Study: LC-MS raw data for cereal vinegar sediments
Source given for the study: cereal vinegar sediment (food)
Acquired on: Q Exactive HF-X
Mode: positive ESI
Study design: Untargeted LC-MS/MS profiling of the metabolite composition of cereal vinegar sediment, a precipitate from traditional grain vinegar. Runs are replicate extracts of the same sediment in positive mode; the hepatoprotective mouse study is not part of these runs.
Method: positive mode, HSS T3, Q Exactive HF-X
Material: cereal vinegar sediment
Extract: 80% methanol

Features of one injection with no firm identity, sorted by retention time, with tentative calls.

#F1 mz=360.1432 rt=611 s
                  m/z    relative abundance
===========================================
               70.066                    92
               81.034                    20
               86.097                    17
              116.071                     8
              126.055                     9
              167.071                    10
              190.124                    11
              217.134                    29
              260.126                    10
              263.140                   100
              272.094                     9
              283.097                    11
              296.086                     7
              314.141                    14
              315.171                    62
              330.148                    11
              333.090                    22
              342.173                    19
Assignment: Fragments with one fitting formula: 167.071 C9H11O3+, 126.055 C6H8NO2+, 116.071 C5H10NO2+, 86.097 C5H12N+, 81.034 C5H5O+, 70.066 C4H8N+.

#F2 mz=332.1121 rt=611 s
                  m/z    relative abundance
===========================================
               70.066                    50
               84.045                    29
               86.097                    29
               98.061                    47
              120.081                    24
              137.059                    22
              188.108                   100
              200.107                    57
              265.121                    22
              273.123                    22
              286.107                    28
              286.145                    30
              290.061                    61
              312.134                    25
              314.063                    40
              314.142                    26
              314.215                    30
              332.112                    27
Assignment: Neutral losses: CH2O2 to 286.107. Fragments with one fitting formula: 120.081 C8H10N+, 98.061 C5H8NO+, 86.097 C5H12N+, 84.045 C4H6NO+, 70.066 C4H8N+.

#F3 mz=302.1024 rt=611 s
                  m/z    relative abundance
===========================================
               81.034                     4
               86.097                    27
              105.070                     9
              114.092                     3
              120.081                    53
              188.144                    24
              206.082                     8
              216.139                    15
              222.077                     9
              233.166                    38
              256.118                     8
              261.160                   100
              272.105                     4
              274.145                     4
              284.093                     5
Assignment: Best ion formula, uncertain: C16H16NO5+. Some main peaks are unassigned, so the spectrum may be mixed.

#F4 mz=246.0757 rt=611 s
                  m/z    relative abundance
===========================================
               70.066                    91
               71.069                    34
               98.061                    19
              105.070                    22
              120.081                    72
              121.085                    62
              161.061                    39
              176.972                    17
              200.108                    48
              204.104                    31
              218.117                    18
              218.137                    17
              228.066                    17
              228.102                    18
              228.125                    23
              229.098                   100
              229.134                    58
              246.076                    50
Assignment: Best ion formula, uncertain: C13H12NO4+.

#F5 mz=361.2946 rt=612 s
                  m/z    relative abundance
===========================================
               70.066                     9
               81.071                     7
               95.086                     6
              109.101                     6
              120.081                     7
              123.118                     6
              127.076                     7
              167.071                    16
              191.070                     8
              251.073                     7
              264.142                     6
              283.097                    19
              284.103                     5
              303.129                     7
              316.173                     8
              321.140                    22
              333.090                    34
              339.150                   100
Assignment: Fragments with one fitting formula: 127.076 C7H11O2+, 123.118 C9H15+, 120.081 C8H10N+, 109.101 C8H13+, 95.086 C7H11+, 81.071 C6H9+, 70.066 C4H8N+.

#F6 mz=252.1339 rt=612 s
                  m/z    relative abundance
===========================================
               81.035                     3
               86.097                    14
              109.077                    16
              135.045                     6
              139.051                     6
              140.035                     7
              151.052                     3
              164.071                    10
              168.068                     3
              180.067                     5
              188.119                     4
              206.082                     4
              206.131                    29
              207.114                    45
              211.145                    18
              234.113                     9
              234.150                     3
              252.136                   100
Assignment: Ion C12H18N3O3+, likely [M+H]+ of C12H17N3O3; structure open.
Peak assignments: 252.136 precursor | 207.114 C11H15N2O2+ (loss of CH3NO) | 206.082 C11H12NO3+ (loss of CH6N2) | 188.119 C11H14N3+ (loss of CH2O2 + H2O) | 180.067 C9H10NO3+ (loss of C3H8N2) | 164.071 C9H10NO2+ (loss of C3H8N2O) | 151.052 C7H7N2O2+ (loss of C5H11NO) | 140.035 C6H6NO3+ (loss of C6H12N2) | 139.051 C6H7N2O2+ (loss of C6H11NO) | 135.045 C8H7O2+ (loss of C4H11N3O) | 109.077 C6H9N2+ (loss of C6H9NO3) | 86.097 C5H12N+ (loss of C7H6N2O3) | 81.035 C5H5O+ (loss of C7H13N3O2)

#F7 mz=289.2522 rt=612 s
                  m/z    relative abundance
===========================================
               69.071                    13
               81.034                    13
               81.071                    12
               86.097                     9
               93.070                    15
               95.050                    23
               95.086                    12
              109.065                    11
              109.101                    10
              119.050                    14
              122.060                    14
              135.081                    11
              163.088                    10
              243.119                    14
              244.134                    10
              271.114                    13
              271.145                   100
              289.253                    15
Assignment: Best ion formula, uncertain: C20H33O+.

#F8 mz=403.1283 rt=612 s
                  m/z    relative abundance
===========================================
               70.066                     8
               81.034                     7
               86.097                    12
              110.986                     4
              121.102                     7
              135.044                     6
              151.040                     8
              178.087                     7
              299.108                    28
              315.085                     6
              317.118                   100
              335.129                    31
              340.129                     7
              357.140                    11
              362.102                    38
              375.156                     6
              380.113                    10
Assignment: Fragments with one fitting formula: 121.102 C9H13+, 86.097 C5H12N+, 81.034 C5H5O+, 70.066 C4H8N+.

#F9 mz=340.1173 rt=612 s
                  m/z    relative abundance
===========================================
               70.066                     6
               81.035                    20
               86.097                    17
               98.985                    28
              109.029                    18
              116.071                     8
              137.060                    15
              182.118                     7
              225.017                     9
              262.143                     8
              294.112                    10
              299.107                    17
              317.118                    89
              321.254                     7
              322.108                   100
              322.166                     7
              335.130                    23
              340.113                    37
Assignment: Neutral losses: H2O to 322.108, CH2O2 to 294.112. Fragments with one fitting formula: 116.071 C5H10NO2+, 109.029 C6H5O2+, 86.097 C5H12N+, 70.066 C4H8N+.

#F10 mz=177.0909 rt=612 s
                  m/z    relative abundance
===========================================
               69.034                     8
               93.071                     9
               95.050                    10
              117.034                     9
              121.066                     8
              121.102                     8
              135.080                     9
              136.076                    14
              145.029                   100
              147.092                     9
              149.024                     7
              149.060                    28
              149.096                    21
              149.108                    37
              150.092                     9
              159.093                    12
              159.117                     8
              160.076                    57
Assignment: Best ion formula, uncertain: C11H13O2+.

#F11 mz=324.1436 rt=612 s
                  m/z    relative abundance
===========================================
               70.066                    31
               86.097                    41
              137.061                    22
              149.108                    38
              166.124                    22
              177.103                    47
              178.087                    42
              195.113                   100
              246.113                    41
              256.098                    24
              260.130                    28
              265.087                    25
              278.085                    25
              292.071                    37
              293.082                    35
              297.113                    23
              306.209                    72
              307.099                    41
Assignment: Neutral losses: CH2O2 + H2O to 260.130, C6H10O4 to 178.087. Fragments with one fitting formula: 149.108 C9H13N2+, 70.066 C4H8N+.

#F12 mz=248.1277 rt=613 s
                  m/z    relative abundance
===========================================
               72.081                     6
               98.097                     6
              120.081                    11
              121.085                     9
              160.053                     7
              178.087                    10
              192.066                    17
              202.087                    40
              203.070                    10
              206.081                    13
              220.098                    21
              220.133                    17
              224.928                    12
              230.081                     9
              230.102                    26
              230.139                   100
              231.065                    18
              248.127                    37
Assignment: Best ion formula, uncertain: C14H18NO3+.

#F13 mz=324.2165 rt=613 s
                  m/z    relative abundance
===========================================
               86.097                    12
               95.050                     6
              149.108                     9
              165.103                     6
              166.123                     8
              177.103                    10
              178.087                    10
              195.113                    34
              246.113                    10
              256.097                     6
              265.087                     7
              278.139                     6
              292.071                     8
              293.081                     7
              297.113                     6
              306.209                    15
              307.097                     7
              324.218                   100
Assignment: Neutral losses: H2O to 306.209. Fragments with one fitting formula: 166.123 C10H16NO+, 149.108 C9H13N2+, 95.050 C6H7O+, 86.097 C5H12N+.

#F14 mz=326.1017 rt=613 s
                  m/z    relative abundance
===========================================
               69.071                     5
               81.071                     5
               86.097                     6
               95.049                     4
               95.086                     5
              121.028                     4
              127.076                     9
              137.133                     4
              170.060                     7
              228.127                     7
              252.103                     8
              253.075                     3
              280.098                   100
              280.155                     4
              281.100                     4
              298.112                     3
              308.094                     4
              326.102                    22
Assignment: Ion C18H16NO5+, likely [M+H]+ of C18H15NO5; structure open.
Peak assignments: 326.102 precursor | 280.098 C17H14NO3+ (loss of CH2O2) | 252.103 C16H14NO2+ (loss of C2H2O3) | 170.060 C11H8NO+ (loss of C7H8O4) | 81.071 C6H9+ | 69.071 C5H9+

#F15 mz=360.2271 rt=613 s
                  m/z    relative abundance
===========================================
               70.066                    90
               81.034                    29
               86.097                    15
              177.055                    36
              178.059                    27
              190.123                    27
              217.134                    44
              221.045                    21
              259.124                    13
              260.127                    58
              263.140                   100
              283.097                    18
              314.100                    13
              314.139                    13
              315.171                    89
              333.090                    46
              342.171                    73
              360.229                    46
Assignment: Likely metal adduct ion.

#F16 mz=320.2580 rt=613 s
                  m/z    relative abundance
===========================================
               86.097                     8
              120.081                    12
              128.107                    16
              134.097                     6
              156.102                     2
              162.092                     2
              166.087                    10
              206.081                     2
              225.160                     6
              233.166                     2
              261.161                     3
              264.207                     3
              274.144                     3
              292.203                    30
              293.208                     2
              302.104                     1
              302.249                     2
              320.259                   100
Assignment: Ion C20H34NO2+, likely [M+H]+ of C20H33NO2; structure open.
Peak assignments: 320.259 precursor | 302.249 C20H32NO+ (loss of H2O) | 166.087 C9H12NO2+ (loss of C11H22) | 162.092 C10H12NO+ (loss of C10H22O) | 156.102 C8H14NO2+ (loss of C12H20) | 134.097 C9H12N+ (loss of C11H22O2) | 128.107 C7H14NO+ (loss of C13H20O) | 120.081 C8H10N+ | 86.097 C5H12N+

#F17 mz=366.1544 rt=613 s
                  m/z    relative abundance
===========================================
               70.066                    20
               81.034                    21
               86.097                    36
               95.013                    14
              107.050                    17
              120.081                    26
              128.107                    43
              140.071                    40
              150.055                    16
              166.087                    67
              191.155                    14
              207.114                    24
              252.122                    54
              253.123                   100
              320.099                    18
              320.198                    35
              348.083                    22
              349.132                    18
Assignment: Best ion formula, uncertain: C18H24NO7+.
Peak assignments: 253.123 C17H17O2+ (loss of CH7NO5) | 166.087 C9H12NO2+ | 150.055 C8H8NO2+ | 140.071 C7H10NO2+ | 128.107 C7H14NO+ | 120.081 C8H10N+ | 107.050 C7H7O+ | 95.013 C5H3O2+ | 86.097 C5H12N+ | 81.034 C5H5O+ | 70.066 C4H8N+

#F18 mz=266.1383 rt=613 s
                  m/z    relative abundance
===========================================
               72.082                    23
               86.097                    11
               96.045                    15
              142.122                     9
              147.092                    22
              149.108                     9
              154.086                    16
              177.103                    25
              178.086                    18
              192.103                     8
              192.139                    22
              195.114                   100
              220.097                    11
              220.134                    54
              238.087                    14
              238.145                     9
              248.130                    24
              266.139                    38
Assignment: Ion formula C14H20NO4+; adduct and structure open.
Peak assignments: 266.139 precursor | 248.130 C14H18NO3+ (loss of H2O) | 238.145 C13H20NO3+ (loss of CO) | 220.134 C13H18NO2+ (loss of CH2O2) | 220.097 C12H14NO3+ (loss of C2H6O) | 192.139 C12H18NO+ (loss of C2H2O3) | 192.103 C11H14NO2+ (loss of C3H6O2) | 178.086 C10H12NO2+ (loss of C4H8O2) | 154.086 C8H12NO2+ (loss of C6H8O2) | 142.122 C8H16NO+ (loss of C6H4O3) | 96.045 C5H6NO+ (loss of C9H14O3) | 86.097 C5H12N+ (loss of C9H8O4) | 72.082 C4H10N+ (loss of C10H10O4)

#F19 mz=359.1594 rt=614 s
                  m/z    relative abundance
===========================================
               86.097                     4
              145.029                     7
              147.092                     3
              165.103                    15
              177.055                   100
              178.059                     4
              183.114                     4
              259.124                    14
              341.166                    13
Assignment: Best ion formula, uncertain: C19H23N2O5+. Another ion of the same compound would help confirm this.
Peak assignments: 259.124 C18H15N2+ (loss of CH8O5) | 183.114 C9H15N2O2+ (loss of C10H8O3) | 177.055 C10H9O3+ (loss of C9H14N2O2) | 165.103 C9H13N2O+ (loss of C10H10O4) | 145.029 C9H5O2+

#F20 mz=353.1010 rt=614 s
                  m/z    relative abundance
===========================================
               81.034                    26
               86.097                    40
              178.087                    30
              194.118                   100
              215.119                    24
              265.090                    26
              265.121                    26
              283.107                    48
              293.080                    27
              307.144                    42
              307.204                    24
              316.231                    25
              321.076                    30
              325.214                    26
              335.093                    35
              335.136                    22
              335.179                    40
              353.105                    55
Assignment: Neutral losses: H2O to 335.093, CH4O to 321.076. Fragments with one fitting formula: 86.097 C5H12N+, 81.034 C5H5O+.

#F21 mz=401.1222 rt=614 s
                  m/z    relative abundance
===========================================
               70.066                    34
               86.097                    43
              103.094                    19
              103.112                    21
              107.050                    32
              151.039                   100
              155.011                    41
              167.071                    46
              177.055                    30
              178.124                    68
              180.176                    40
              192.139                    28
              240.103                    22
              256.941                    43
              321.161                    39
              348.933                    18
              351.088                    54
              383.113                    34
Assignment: Neutral losses: H2O to 383.113. Fragments with one fitting formula: 167.071 C9H11O3+, 151.039 C8H7O3+, 107.050 C7H7O+, 103.112 C6H15O+, 86.097 C5H12N+, 70.066 C4H8N+. Ranked ion formulas (unconfirmed): C13H25N2O10S+ 0.17.

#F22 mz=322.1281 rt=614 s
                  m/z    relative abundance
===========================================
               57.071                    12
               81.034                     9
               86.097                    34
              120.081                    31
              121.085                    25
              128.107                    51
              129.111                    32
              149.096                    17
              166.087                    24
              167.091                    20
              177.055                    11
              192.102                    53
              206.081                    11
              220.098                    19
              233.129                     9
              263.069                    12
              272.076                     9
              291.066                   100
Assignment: Ion C16H20NO6+, likely [M+H]+ of C16H19NO6; structure open. A better scan would help confirm this.
Peak assignments: 220.098 C12H14NO3+ (loss of C4H6O3) | 206.081 C11H12NO3+ (loss of C5H8O3) | 192.102 C11H14NO2+ (loss of C5H6O4) | 177.055 C10H9O3+ (loss of C6H11NO3) | 167.091 C6H15O5+ (loss of C10H5NO) | 166.087 C9H12NO2+ (loss of C7H8O4) | 149.096 C10H13O+ (loss of C6H7NO5) | 128.107 C7H14NO+ (loss of C9H6O5) | 120.081 C8H10N+ | 86.097 C5H12N+ | 81.034 C5H5O+ | 57.071 C4H9+

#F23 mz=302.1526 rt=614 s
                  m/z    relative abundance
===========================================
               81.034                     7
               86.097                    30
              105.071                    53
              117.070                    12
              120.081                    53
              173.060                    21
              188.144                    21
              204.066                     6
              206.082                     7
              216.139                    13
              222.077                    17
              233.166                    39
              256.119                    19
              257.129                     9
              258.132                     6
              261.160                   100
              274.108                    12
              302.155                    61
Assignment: Fragments with one fitting formula: 120.081 C8H10N+, 117.070 C9H9+, 105.071 C8H9+, 86.097 C5H12N+, 81.034 C5H5O+.

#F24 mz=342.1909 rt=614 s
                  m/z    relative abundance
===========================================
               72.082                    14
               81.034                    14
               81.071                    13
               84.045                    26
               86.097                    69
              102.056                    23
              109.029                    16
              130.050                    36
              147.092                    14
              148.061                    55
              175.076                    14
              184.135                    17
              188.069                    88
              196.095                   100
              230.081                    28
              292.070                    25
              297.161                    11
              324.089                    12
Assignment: Ion C17H28NO6+, likely [M+H]+ of C17H27NO6; structure open.
Peak assignments: 184.135 C10H18NO2+ (loss of C7H10O4) | 175.076 C11H11O2+ (loss of C6H17NO4) | 148.061 C5H10NO4+ (loss of C12H18O2) | 130.050 C5H8NO3+ | 109.029 C6H5O2+ | 102.056 C4H8NO2+ | 86.097 C5H12N+ | 84.045 C4H6NO+ | 81.071 C6H9+ | 81.034 C5H5O+ | 72.082 C4H10N+

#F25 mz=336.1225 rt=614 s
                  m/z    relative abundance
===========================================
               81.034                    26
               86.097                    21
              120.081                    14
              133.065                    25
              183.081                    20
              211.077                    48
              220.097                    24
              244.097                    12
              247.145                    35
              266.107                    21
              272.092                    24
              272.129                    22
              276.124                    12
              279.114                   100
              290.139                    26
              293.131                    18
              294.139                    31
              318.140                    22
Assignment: Fragments with one fitting formula: 120.081 C8H10N+, 86.097 C5H12N+, 81.034 C5H5O+.
